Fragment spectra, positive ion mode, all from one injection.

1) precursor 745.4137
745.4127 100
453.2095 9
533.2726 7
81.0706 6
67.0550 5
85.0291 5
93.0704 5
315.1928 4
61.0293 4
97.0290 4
Likely formula C39H62O12 ([M+Na]+, ion C39H62NaO12+). Estimated probability 0.80. Energy setting: 27.5.
Peaks: 745.4127 precursor; 533.2726 C27H42NaO9+; 453.2095 C21H34NaO9+; 315.1928 C18H28NaO3+; 97.0290 C5H5O2+; 93.0704 C7H9+; 85.0291 C4H5O2+; 81.0706 C6H9+; 67.0550 C5H7+; 61.0293 C2H5O2+

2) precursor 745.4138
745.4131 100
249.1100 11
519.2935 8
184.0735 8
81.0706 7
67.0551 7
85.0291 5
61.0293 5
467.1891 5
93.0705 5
No confident formula. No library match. Energy setting: 27.5.

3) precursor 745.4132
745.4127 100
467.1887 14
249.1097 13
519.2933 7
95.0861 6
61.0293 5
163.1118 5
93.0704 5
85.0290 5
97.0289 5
Likely formula C39H62O12 ([M+Na]+, ion C39H62NaO12+). Estimated probability 0.78. Energy setting: 27.5.
Peaks: 745.4127 precursor; 519.2933 C27H44NaO8+; 467.1887 C21H32NaO10+; 249.1097 C12H18NaO4+; 163.1118 C11H15O+; 97.0289 C5H5O2+; 95.0861 C7H11+; 93.0704 C7H9+; 85.0290 C4H5O2+; 61.0293 C2H5O2+

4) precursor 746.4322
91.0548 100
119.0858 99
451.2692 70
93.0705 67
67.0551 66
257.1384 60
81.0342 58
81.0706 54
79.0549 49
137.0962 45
By mass alone: 137.0962 C9H13O+, 119.0858 C9H11+, 93.0705 C7H9+, 91.0548 C7H7+. Possible markers: 91.0548 (benzyl or tropylium). No confident formula. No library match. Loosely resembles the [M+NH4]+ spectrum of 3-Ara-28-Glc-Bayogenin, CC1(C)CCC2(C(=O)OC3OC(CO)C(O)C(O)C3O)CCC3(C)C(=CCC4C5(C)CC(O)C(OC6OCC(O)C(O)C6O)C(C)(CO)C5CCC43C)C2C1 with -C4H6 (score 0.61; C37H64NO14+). Energy setting: 27.5.

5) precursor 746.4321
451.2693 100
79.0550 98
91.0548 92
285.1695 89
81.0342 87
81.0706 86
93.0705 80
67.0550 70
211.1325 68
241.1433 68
By mass alone: 93.0705 C7H9+, 91.0548 C7H7+. Possible markers: 91.0548 (benzyl or tropylium). No confident formula. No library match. Energy setting: 27.5.

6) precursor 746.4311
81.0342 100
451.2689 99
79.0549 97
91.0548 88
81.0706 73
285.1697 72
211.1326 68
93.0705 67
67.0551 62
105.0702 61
By mass alone: 105.0702 C8H9+, 93.0705 C7H9+, 91.0548 C7H7+. Possible markers: 91.0548 (benzyl or tropylium). No confident formula. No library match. Energy setting: 27.5.

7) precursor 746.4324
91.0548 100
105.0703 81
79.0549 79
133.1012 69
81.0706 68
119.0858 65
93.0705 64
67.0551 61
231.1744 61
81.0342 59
By mass alone: 133.1012 C10H13+, 119.0858 C9H11+, 105.0703 C8H9+, 93.0705 C7H9+, 91.0548 C7H7+. Possible markers: 91.0548 (benzyl or tropylium). No confident formula. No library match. Energy setting: 27.5.

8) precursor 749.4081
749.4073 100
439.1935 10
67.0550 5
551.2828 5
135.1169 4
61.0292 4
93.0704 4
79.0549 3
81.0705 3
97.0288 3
Tentative composition C38H62NaO13+. Estimated probability 0.63. Energy setting: 27.5.
Peaks: 749.4073 precursor; 551.2828 C27H44NaO10+; 439.1935 C20H32NaO9+; 135.1169 C10H15+; 97.0288 C5H5O2+; 93.0704 C7H9+; 81.0705 C6H9+; 79.0549 C6H7+; 67.0550 C5H7+; 61.0292 C2H5O2+

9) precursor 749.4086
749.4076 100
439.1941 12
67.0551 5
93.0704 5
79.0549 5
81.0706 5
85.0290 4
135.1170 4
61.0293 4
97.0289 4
Tentative composition C38H62NaO13+. Estimated probability 0.63. Energy setting: 27.5.
Peaks: 749.4076 precursor; 439.1941 C20H32NaO9+; 135.1170 C10H15+; 97.0289 C5H5O2+; 93.0704 C7H9+; 85.0290 C4H5O2+; 81.0706 C6H9+; 79.0549 C6H7+; 67.0551 C5H7+; 61.0293 C2H5O2+

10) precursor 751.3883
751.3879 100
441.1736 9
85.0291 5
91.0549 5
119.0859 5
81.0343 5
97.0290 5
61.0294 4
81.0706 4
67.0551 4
By mass alone: 119.0859 C9H11+, 97.0290 C5H5O2+. No confident formula. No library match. Energy setting: 27.5.

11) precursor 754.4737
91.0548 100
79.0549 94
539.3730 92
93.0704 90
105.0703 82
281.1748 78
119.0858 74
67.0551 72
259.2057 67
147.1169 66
By mass alone: 147.1169 C11H15+, 119.0858 C9H11+, 105.0703 C8H9+, 93.0704 C7H9+, 91.0548 C7H7+. Possible markers: 91.0548 (benzyl or tropylium). No confident formula. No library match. Energy setting: 27.5.

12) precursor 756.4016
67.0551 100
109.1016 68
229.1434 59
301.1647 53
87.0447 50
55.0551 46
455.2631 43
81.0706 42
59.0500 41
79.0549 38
By mass alone: 109.1016 C8H13+. No confident formula. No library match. Energy setting: 27.5.

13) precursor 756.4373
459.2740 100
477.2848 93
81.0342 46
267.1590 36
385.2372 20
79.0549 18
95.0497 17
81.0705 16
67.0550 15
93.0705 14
By mass alone: 95.0497 C6H7O+, 93.0705 C7H9+. No confident formula. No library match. Energy setting: 27.5.

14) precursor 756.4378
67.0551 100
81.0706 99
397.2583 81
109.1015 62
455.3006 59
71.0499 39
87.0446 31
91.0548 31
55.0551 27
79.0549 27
By mass alone: 109.1015 C8H13+, 91.0548 C7H7+, 87.0446 C4H7O2+. Possible markers: 91.0548 (benzyl or tropylium). No confident formula. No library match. Energy setting: 27.5.

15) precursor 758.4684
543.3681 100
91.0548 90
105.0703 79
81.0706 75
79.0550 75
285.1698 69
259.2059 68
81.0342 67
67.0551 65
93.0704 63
Likely formula C39H64O13 ([M+NH4]+, ion C39H68NO13+). Estimated probability 0.81. Energy setting: 27.5.
Peaks: 285.1698 C15H25O5+; 259.2059 C18H27O+; 105.0703 C8H9+; 93.0704 C7H9+; 91.0548 C7H7+; 81.0706 C6H9+; 81.0342 C5H5O+; 79.0550 C6H7+; 67.0551 C5H7+

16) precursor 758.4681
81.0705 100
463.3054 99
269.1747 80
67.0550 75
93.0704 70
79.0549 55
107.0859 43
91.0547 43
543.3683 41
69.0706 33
Tentative composition C39H68NO13+. Estimated probability 0.59. Energy setting: 27.5.
Peaks: 463.3054 C27H43O6+; 269.1747 C15H25O4+; 107.0859 C8H11+; 93.0704 C7H9+; 91.0547 C7H7+; 81.0705 C6H9+; 79.0549 C6H7+; 69.0706 C5H9+; 67.0550 C5H7+

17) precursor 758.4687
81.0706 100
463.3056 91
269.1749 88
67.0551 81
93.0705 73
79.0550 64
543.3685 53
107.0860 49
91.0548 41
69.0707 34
Tentative composition C39H68NO13+. Estimated probability 0.59. Energy setting: 27.5.
Peaks: 463.3056 C27H43O6+; 269.1749 C15H25O4+; 107.0860 C8H11+; 93.0705 C7H9+; 91.0548 C7H7+; 81.0706 C6H9+; 79.0550 C6H7+; 69.0707 C5H9+; 67.0551 C5H7+

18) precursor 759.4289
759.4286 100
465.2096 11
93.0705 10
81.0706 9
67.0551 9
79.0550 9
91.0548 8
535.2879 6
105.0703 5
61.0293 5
Likely formula C40H64O12 ([M+Na]+, ion C40H64NaO12+). Estimated probability 0.75. Energy setting: 27.5.
Candidates for C40H64O12 [M+Na]+, with the chance of each: Nonactin, CC1CC2CCC(O2)C(C)C(=O)OC(C)CC2CCC(O2)C(C)C(=O)OC(C)CC2CCC(O2)C(C)C(=O)OC(C)CC2CCC(O2)C(C)C(=O)O1 (10%); other (90%)
Peaks: 759.4286 precursor; 535.2879 C27H44NaO9+; 465.2096 C22H34NaO9+; 105.0703 C8H9+; 93.0705 C7H9+; 91.0548 C7H7+; 81.0706 C6H9+; 79.0550 C6H7+; 67.0551 C5H7+; 61.0293 C2H5O2+

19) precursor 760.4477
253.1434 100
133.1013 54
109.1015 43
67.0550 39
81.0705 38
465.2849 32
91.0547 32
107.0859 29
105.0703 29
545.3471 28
Tentative composition C38H66NO14+. Estimated probability 0.56. Energy setting: 27.5.
Peaks: 465.2849 C26H41O7+; 253.1434 C14H21O4+; 133.1013 C10H13+; 109.1015 C8H13+; 107.0859 C8H11+; 105.0703 C8H9+; 91.0547 C7H7+; 81.0705 C6H9+; 67.0550 C5H7+

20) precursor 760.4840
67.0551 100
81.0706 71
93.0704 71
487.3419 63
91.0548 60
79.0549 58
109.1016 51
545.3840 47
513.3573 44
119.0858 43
By mass alone: 119.0858 C9H11+, 109.1016 C8H13+, 93.0704 C7H9+, 91.0548 C7H7+. Possible markers: 91.0548 (benzyl or tropylium). No confident formula. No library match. Energy setting: 27.5.

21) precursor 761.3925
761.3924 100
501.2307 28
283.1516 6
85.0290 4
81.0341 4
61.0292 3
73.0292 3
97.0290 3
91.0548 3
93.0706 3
Likely formula C35H62O16 ([M+Na]+, ion C35H62NaO16+). Estimated probability 0.75. Energy setting: 27.5.
Peaks: 761.3924 precursor; 501.2307 C22H38NaO11+; 283.1516 C13H24NaO5+; 97.0290 C5H5O2+; 93.0706 C7H9+; 91.0548 C7H7+; 85.0290 C4H5O2+; 81.0341 C5H5O+; 73.0292 C3H5O2+; 61.0292 C2H5O2+

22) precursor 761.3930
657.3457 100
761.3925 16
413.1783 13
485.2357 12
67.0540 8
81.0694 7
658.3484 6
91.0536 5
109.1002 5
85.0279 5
By mass alone: 85.0279 C4H5O2+, 81.0694 C6H9+, 67.0540 C5H7+. No confident formula. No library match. Energy setting: 27.5.

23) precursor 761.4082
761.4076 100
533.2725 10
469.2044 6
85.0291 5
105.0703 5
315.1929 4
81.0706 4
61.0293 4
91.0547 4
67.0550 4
Tentative composition C39H62NaO13+. Estimated probability 0.56. Energy setting: 27.5.
Peaks: 761.4076 precursor; 533.2725 C27H42NaO9+; 469.2044 C21H34NaO10+; 315.1929 C18H28NaO3+; 105.0703 C8H9+; 91.0547 C7H7+; 85.0291 C4H5O2+; 81.0706 C6H9+; 67.0550 C5H7+; 61.0293 C2H5O2+

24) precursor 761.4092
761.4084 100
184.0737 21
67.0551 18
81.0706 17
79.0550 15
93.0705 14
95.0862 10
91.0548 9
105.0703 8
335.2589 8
By mass alone: 105.0703 C8H9+, 93.0705 C7H9+, 91.0548 C7H7+. Possible markers: 91.0548 (benzyl or tropylium). No confident formula. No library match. Energy setting: 27.5.

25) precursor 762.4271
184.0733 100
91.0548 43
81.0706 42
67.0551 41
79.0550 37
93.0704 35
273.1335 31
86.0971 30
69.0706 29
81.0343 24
By mass alone: 93.0704 C7H9+, 91.0548 C7H7+. Possible markers: 91.0548 (benzyl or tropylium). No confident formula. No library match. Energy setting: 27.5.

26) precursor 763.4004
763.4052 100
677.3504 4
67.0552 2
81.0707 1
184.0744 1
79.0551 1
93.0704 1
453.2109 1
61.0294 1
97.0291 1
By mass alone: 93.0704 C7H9+. No confident formula. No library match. Energy setting: 27.5.

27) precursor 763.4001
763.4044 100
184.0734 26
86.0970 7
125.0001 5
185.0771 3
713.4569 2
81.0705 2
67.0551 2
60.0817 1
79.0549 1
By mass alone: 86.0970 C5H12N+. No confident formula. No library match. Energy setting: 27.5.

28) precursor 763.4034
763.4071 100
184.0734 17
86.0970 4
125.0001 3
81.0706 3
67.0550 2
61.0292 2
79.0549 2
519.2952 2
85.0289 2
By mass alone: 86.0970 C5H12N+, 85.0289 C4H5O2+. No confident formula. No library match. Energy setting: 27.5.

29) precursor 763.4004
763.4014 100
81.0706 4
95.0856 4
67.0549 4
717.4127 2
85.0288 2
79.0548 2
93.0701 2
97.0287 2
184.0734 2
By mass alone: 97.0287 C5H5O2+, 95.0856 C7H11+, 93.0701 C7H9+, 85.0288 C4H5O2+, 79.0548 C6H7+. No confident formula. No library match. Energy setting: 27.5.

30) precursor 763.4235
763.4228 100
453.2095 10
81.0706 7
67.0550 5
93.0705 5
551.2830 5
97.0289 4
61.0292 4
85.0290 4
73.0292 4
By mass alone: 97.0289 C5H5O2+, 93.0705 C7H9+, 85.0290 C4H5O2+. No confident formula. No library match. Energy setting: 27.5.

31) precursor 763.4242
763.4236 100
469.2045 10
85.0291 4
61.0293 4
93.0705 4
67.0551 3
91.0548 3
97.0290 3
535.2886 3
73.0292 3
Tentative composition C39H64NaO13+. Estimated probability 0.56. Energy setting: 27.5.
Peaks: 763.4236 precursor; 469.2045 C21H34NaO10+; 97.0290 C5H5O2+; 93.0705 C7H9+; 91.0548 C7H7+; 85.0291 C4H5O2+; 73.0292 C3H5O2+; 67.0551 C5H7+; 61.0293 C2H5O2+

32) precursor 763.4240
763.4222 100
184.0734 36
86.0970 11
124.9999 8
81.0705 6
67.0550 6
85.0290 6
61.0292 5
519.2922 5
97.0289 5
By mass alone: 97.0289 C5H5O2+, 86.0970 C5H12N+, 85.0290 C4H5O2+. No confident formula. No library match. Energy setting: 27.5.

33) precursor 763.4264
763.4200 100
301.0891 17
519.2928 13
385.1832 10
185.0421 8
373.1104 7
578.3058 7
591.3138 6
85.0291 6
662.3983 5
Likely formula C39H64O13 ([M+Na]+, ion C39H64NaO13+). Estimated probability 0.75. Energy setting: 27.5.
Peaks: 763.4200 precursor; 662.3983 C35H59NaO10+•; 591.3138 C30H48NaO10+; 578.3058 C29H47NaO10+•; 519.2928 C27H44NaO8+; 385.1832 C17H30NaO8+; 373.1104 C14H22NaO10+; 301.0891 C11H18NaO8+; 185.0421 C6H10NaO5+; 85.0291 C4H5O2+

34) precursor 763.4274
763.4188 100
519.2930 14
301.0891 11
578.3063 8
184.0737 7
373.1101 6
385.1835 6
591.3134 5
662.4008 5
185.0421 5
No confident formula. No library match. Energy setting: 27.5.

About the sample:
Organism listed for the study: Bergenia purpurascens
Instrument: Q Exactive
Dataset: Reference metabolome of Bergenia purpurascens, several tissues, redundant spectra removed
